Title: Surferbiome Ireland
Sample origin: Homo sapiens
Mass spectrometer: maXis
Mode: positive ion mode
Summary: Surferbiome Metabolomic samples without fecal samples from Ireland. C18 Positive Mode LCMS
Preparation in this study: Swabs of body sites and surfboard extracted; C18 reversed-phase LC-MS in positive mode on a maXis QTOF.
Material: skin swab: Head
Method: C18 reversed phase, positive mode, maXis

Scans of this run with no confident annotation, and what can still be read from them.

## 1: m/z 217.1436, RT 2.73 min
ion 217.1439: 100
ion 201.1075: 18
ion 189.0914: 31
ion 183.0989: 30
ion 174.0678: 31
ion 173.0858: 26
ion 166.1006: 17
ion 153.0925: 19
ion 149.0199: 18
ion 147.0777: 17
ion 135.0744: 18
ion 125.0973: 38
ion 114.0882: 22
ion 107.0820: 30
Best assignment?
Best ion formula, uncertain: C11H21O4+. A better scan would help confirm this. Much of the strong signal is not assigned to this ion.

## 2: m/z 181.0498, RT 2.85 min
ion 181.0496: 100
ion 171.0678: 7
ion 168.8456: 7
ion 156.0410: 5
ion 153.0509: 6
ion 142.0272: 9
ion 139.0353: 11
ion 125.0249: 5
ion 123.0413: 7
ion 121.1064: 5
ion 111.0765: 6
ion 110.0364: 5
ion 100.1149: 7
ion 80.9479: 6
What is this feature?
Best ion formula, uncertain: C9H9O4+.

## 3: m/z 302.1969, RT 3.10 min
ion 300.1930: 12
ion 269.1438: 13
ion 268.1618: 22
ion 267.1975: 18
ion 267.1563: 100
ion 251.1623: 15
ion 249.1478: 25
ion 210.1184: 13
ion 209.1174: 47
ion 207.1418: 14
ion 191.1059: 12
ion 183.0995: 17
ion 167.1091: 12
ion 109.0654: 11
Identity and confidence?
The ion is C15H28NO5+.

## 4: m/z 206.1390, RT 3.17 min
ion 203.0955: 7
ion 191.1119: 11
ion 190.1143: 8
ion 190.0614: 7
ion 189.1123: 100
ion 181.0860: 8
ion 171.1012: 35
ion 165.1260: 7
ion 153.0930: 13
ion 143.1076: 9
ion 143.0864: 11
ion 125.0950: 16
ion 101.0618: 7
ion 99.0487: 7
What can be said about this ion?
The ion is C9H20NO4+. A better scan would help confirm this. Estimated probability 0.93.
Peaks:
m/z 189.1123 C9H17O4+ loss of NH3
m/z 171.1012 C9H15O3+ loss of H2O + NH3
m/z 143.1076 C8H15O2+ loss of CH5NO2

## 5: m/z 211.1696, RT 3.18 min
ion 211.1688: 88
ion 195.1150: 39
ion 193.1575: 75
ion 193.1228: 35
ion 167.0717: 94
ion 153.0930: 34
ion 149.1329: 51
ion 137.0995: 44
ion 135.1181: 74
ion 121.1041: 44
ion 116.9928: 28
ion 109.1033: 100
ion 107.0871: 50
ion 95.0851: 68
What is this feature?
The ion is C13H23O2+.

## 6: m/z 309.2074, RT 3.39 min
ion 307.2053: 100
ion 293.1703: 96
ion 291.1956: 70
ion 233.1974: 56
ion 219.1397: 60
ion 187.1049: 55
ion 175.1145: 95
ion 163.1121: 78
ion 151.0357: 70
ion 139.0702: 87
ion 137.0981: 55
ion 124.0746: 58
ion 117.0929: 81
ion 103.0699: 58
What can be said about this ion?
Best ion formula, uncertain: C18H29O4+. A better scan would help confirm this. Much of the strong signal is not assigned to this ion.

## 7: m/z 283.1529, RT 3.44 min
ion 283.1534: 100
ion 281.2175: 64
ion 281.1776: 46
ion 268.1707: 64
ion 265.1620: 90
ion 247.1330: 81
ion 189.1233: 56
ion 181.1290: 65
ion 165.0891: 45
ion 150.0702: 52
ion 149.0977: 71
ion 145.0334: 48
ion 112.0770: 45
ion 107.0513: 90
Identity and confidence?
Best ion formula, uncertain: C15H23O5+. A better scan would help confirm this. Much of the strong signal is not assigned to this ion.

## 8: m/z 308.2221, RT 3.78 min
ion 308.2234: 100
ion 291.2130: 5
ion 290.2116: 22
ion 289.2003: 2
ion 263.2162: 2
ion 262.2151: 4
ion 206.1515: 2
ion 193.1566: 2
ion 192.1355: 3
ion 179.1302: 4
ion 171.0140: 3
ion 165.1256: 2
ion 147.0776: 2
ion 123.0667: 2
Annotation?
Ion C18H30NO3+, likely [M+H]+ of C18H29NO3; structure open. Estimated probability 0.72.
Possible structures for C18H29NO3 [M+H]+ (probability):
O=C(O)CC1(CN2CC3(CCCCC3)CC2=O)CCCCC1: 0.13
none of these: 0.87
Peaks:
m/z 308.2234 C18H30NO3+ (precursor)
m/z 290.2116 C18H28NO2+ loss of H2O
m/z 262.2151 C17H28NO+ loss of CH2O2
m/z 179.1302 C11H17NO+•

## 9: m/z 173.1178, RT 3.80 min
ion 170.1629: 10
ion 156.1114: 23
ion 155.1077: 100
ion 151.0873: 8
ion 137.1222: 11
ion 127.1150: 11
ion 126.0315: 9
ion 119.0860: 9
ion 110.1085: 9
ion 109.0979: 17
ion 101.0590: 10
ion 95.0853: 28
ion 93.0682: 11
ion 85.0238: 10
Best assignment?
The ion is C9H17O3+. A better scan would help confirm this.

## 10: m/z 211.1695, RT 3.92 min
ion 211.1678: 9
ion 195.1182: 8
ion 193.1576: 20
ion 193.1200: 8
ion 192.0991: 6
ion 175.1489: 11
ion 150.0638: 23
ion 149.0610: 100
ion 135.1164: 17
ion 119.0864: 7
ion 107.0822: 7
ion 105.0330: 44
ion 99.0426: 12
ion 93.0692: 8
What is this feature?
The ion is C13H23O2+. A better scan would help confirm this.

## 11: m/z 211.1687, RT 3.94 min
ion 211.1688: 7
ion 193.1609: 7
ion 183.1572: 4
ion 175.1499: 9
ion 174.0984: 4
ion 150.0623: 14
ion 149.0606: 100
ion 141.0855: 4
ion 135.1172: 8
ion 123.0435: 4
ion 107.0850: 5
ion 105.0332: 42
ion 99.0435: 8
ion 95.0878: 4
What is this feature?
The ion is C13H23O2+. A better scan would help confirm this. Much of the strong signal is not assigned to this ion.

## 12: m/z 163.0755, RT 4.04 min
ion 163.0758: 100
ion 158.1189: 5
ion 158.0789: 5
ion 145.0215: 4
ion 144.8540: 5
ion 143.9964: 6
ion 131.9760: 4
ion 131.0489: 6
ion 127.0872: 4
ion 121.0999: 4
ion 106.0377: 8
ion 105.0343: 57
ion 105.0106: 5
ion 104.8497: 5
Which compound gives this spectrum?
The ion is C10H11O2+. A better scan would help confirm this. Estimated probability 0.97.
Possible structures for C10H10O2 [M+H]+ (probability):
Allyl benzoate, C=CCOC(=O)c1ccccc1: 0.12
1-(7-methoxycyclohepta-1,3,4,6-tetraen-1-yl)ethanone, COC1=CC=C=CC=C1C(C)=O: 0.08
Benzoylacetone, CC(=O)CC(=O)c1ccccc1: 0.08
1-hexa-1,3,5-triynoxybutan-2-ol, C#CC#CC#COCC(O)CC: 0.04
[6-(2-methoxyethenyl)cyclohexa-2,4-dien-1-ylidene]methanone, COC=CC1C=CC=CC1=C=O: 0.03
none of these: 0.65
Peaks:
m/z 163.0758 C10H11O2+ (precursor)
m/z 131.0489 C9H7O+ loss of CH4O
m/z 105.0343 C7H5O+ loss of C3H6O

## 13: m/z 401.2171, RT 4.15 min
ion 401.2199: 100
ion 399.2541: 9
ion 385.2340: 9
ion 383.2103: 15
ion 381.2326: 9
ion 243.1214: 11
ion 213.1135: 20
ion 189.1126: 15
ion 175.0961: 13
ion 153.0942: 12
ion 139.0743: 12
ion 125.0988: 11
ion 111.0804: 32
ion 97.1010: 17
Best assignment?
Best ion formula, uncertain: C20H33O8+.

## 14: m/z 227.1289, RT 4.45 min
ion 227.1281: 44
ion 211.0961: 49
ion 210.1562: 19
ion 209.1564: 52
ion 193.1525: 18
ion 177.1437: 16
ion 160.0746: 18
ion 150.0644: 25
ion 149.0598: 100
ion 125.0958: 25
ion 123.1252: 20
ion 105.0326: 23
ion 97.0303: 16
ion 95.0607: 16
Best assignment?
Best ion formula, uncertain: C12H19O4+. Much of the strong signal is not assigned to this ion.

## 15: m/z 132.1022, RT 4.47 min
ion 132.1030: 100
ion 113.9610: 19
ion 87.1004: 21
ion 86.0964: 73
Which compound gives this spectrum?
Tentatively Leucine, CC(C)CC(N)C(=O)O or a related isomer (C6H13NO2, [M+H]+). Likely class: Carboxylic acids and derivatives. Estimated probability 0.61.
Possible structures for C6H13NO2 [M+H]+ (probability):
Leucine, CC(C)CC(N)C(=O)O: 0.61
Isoleucine, CCC(C)C(N)C(=O)O: 0.07
none of these: 0.32
Peaks:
m/z 132.1030 C6H14NO2+ (precursor)
m/z 86.0964 C5H12N+ loss of CH2O2

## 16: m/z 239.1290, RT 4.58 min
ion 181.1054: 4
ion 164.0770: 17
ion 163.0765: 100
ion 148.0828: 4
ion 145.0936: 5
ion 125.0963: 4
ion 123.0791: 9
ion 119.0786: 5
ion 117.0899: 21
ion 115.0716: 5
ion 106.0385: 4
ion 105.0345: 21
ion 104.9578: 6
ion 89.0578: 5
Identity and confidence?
The ion is C13H19O4+. A better scan would help confirm this.

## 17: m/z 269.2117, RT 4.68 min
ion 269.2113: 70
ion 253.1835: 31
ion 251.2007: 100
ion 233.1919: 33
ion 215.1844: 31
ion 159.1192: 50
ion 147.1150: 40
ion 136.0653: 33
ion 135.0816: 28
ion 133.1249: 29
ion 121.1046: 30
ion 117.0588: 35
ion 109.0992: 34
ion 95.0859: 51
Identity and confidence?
The ion is C16H29O3+. Much of the strong signal is not assigned to this ion.

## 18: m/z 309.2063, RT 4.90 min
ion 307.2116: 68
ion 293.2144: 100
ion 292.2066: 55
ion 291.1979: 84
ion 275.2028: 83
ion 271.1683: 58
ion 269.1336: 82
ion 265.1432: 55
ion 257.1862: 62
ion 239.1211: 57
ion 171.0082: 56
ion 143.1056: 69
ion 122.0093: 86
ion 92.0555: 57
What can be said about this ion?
Best ion formula, uncertain: C18H29O4+. Much of the strong signal is not assigned to this ion.

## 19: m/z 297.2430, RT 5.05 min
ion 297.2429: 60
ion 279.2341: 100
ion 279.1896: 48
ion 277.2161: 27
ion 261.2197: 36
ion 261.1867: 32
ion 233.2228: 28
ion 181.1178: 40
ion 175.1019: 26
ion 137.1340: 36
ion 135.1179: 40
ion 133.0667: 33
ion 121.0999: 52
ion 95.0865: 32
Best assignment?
The ion is C18H33O3+. A better scan would help confirm this. Much of the strong signal is not assigned to this ion.

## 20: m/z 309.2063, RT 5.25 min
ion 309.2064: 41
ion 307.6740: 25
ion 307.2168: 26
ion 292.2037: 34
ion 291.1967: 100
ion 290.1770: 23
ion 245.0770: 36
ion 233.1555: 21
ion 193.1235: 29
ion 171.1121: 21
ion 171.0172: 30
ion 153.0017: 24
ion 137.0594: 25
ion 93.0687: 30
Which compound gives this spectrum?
The ion is C18H29O4+. Much of the strong signal is not assigned to this ion.

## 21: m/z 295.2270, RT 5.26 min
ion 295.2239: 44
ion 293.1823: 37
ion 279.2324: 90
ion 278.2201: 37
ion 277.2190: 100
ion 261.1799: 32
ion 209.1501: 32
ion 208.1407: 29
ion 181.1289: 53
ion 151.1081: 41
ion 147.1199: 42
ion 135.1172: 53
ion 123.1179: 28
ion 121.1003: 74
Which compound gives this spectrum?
The ion is C18H31O3+. Much of the strong signal is not assigned to this ion.

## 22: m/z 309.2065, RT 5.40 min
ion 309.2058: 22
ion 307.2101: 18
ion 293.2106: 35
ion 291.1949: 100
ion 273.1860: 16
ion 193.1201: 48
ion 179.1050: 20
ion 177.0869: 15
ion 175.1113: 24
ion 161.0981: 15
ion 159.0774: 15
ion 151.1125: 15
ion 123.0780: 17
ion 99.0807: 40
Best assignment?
Tentatively the lipid FA 18:4;O2 (C18H28O4, [M+H]+).

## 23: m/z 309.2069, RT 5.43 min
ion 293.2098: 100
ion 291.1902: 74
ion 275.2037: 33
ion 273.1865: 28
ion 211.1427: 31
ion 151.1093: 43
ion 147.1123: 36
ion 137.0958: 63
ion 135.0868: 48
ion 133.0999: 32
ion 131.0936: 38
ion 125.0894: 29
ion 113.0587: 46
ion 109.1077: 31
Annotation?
The ion is C18H29O4+. Much of the strong signal is not assigned to this ion.

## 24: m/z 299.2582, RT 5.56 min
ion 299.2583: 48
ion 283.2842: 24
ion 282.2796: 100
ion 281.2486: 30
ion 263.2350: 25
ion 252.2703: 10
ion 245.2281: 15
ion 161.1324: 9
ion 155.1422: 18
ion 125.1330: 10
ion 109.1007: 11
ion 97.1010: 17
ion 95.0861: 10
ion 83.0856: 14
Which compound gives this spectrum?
The ion is C18H35O3+.

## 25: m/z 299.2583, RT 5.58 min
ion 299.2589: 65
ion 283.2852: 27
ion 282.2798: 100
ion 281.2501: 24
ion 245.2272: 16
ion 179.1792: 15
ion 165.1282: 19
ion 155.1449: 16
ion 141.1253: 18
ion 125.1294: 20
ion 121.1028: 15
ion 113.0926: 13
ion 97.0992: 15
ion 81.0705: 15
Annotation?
Best ion formula, uncertain: C18H35O3+. Much of the strong signal is not assigned to this ion.

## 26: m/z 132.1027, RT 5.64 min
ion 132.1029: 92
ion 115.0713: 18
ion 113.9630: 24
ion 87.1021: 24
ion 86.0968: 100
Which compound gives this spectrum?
Tentatively Leucine, CC(C)CC(N)C(=O)O or a related isomer (C6H13NO2, [M+H]+). Likely class: Carboxylic acids and derivatives. Estimated probability 0.61.
Possible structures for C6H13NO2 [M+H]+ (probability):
Leucine, CC(C)CC(N)C(=O)O: 0.61
Isoleucine, CCC(C)C(N)C(=O)O: 0.07
none of these: 0.32
Peaks:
m/z 132.1029 C6H14NO2+ (precursor)
m/z 86.0968 C5H12N+ loss of CH2O2

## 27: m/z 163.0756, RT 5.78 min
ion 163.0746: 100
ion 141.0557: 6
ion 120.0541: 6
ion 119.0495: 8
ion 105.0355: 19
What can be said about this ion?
Ion C10H11O2+, likely [M+H]+ of C10H10O2; structure open.

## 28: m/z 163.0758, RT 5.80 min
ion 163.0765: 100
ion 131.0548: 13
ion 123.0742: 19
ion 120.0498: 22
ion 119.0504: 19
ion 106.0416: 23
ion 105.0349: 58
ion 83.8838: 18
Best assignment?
The ion is C10H11O2+. A better scan would help confirm this.

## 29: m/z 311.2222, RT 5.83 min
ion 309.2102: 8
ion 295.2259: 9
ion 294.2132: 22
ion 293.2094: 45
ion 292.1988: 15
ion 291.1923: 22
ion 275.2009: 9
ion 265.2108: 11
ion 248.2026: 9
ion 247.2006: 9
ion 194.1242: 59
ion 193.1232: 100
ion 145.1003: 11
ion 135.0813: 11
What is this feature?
Ion C18H31O4+, likely [M+H]+ of C18H30O4; structure open. Estimated probability 0.77.
Peaks:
m/z 293.2094 C18H29O3+ loss of H2O
m/z 275.2009 C18H27O2+ loss of 2 H2O
m/z 193.1232 C12H17O2+ loss of C6H14O2
m/z 145.1003 C11H13+ loss of C7H18O4
m/z 135.0813 C9H11O+ loss of C9H20O3
